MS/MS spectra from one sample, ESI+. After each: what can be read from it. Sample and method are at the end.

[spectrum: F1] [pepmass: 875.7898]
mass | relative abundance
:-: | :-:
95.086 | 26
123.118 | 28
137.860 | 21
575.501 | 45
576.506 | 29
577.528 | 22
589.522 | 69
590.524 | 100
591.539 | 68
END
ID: Composition C55H104NO6+; not identified further. What was isolated is the M+1 isotope of that ion. It comes off at 21.7 min. Collision energy 30.

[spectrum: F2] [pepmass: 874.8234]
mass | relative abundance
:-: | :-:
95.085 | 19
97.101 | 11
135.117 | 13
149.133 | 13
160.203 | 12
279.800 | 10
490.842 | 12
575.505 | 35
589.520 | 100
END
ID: Small ions: 97.101 C7H13+, 95.085 C7H11+. The spectrum may be mixed. It comes off at 21.7 min. Collision energy 30.

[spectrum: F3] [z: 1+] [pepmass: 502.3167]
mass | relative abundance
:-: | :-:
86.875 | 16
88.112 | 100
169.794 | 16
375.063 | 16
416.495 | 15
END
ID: Small ions: 88.112 C5H14N+. Ranked ion formulas (unconfirmed): C29H44NO6+, score 0.15. It comes off at 21.7 min. Collision energy 30.

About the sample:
Organism or sample type: Caenorhabditis elegans
Mass spectrometer: Thermo Orbitrap ID-X Tribrid
Sample metadata: material: whole worms (day 1 adults); medium: NGM plates with OP50, 51 mM NaCl; genotype: osm-8(dr170) ptr-23(dr180) double mutant; method: positive mode lipidomics, C18; time: day 1 adult; sample source: C.Elegans tissue
Project: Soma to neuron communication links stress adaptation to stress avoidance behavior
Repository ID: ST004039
